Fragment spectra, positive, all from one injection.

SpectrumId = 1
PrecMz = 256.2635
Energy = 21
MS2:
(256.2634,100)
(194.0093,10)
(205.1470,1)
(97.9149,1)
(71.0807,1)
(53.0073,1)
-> Best ion formula, uncertain: C16H34NO+. Observed at 1794 s.

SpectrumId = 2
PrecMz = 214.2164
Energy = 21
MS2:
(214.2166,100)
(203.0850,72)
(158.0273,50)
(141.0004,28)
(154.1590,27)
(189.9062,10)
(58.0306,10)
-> Best ion formula, uncertain: C13H28NO+. This spectrum alone may not be enough to confirm it. Observed at 1795 s.

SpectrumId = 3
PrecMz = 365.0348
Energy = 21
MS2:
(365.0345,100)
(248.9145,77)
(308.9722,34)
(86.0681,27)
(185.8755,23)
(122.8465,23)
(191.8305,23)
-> Likely inorganic or metal-containing ion. Confidence 0.65. Observed at 1795 s.

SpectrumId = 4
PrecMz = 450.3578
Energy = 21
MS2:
(60.0808,100) [C3H10N+]
(450.3564,16) [C27H48NO4+ (precursor)]
(145.0325,12)
(444.7305,11)
(228.1011,11)
(345.1311,11)
-> Best ion formula, uncertain: C27H48NO4+. This scan alone may not settle the call. Confidence 0.81. Observed at 1795 s.

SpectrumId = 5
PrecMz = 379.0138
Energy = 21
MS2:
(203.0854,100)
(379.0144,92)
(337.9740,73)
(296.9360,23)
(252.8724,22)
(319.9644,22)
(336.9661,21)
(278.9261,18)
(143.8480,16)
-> Likely inorganic or metal-containing ion. Confidence 0.80. Observed at 1795 s.

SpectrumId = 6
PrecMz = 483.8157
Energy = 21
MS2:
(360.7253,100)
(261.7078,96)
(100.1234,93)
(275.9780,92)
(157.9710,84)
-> Likely inorganic or metal-containing ion. Confidence 0.65. Observed at 1796 s.

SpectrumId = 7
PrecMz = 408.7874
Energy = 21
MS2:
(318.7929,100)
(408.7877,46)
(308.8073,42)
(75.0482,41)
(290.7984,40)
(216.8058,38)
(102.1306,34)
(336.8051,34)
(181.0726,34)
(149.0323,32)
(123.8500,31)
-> Likely inorganic or metal-containing ion. Confidence 0.65. The spectrum may be mixed. Observed at 1796 s.

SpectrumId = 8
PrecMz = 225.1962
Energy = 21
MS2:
(225.1962,100) [C13H25N2O+ (precursor)]
(100.1121,7) [C6H14N+]
(102.1278,3) [C6H16N+]
(203.0850,3)
(145.1021,2)
(195.8275,2)
-> Ion C13H25N2O+, likely [M+H]+ of C13H24N2O; structure open. Confidence 0.78. Observed at 1798 s.
Candidates for C13H24N2O [M+H]+, with the chance of each: Dicyclohexylurea, O=C(NC1CCCCC1)NC1CCCCC1, p=0.41; not listed, p=0.59

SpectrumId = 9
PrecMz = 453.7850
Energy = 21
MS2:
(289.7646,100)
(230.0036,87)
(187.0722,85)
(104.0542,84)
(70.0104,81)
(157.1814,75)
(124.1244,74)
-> Likely inorganic or metal-containing ion. This scan alone may not settle the call. Confidence 0.78. Observed at 1798 s.

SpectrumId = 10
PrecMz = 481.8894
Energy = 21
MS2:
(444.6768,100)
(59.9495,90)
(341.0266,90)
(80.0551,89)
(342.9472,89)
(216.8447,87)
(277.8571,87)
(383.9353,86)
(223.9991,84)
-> Likely inorganic or metal-containing ion. Confidence 0.65. Observed at 1798 s.

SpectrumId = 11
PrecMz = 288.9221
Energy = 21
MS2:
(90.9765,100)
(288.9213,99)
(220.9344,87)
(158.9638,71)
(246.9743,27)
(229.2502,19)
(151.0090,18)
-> Likely inorganic or metal-containing ion. This scan alone may not settle the call. Confidence 0.78. Observed at 1799 s.

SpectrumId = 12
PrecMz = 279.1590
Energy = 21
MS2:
(149.0234,100) [C8H5O3+]
(167.0340,38) [C8H7O4+]
(279.1587,17) [C16H23O4+ (precursor)]
(251.0711,13)
(80.9479,11)
(148.8884,10)
(71.0855,10) [C5H11+]
(94.1185,10)
(240.9859,10)
(119.9211,9)
(104.9467,9)
-> Ion C16H23O4+, likely [M+H]+ of C16H22O4; structure open. Likely class: Benzene and substituted derivatives. This scan alone may not settle the call. Confidence 0.93. Observed at 1799 s.
Candidates for C16H22O4 [M+H]+, with the chance of each: Dibutyl phthalate, CCCCOC(=O)c1ccccc1C(=O)OCCCC, p=0.30; Diisobutyl phthalate, CC(C)COC(=O)c1ccccc1C(=O)OCC(C)C, p=0.11; Dibutyl terephthalate, CCCCOC(=O)c1ccc(C(=O)OCCCC)cc1, p=0.03; not listed, p=0.56

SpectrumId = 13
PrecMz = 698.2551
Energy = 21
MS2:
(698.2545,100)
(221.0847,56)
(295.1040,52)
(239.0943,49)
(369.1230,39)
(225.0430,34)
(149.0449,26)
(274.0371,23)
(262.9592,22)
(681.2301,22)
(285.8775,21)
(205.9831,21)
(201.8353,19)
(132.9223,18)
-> Likely siloxane background ion. This scan alone may not settle the call. Confidence 0.93. Observed at 1799 s.

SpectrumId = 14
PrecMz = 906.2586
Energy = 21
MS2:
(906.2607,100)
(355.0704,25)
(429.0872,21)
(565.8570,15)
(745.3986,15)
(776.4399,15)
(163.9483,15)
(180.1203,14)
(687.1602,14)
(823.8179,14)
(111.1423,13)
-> Likely siloxane background ion. This scan alone may not settle the call. Confidence 0.93. Observed at 1800 s.

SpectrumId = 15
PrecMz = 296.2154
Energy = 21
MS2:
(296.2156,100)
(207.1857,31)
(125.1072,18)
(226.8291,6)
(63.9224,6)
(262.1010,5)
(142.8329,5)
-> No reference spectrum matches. Ranked ion formulas (unconfirmed): C16H30N3S+, score 0.33. Observed at 1800 s.

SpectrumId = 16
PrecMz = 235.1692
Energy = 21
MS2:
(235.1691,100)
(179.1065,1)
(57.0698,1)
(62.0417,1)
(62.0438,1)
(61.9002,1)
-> Ion C15H23O2+, likely [M+H]+ of C15H22O2; structure open. Observed at 1800 s.

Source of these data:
Organism or sample type: Homo sapiens; human cytomegalovirus
Acquired on: Thermo Orbitrap Exploris 240
Run details: strain: primary human foreskin fibroblasts (HFF); time: 72 hours post infection; material: cultured primary fibroblast cells; treatment: HCMV infection with vehicle (water); method: positive mode, reversed phase C18; sample source: Primary human fibroblast cells (HFF)
Data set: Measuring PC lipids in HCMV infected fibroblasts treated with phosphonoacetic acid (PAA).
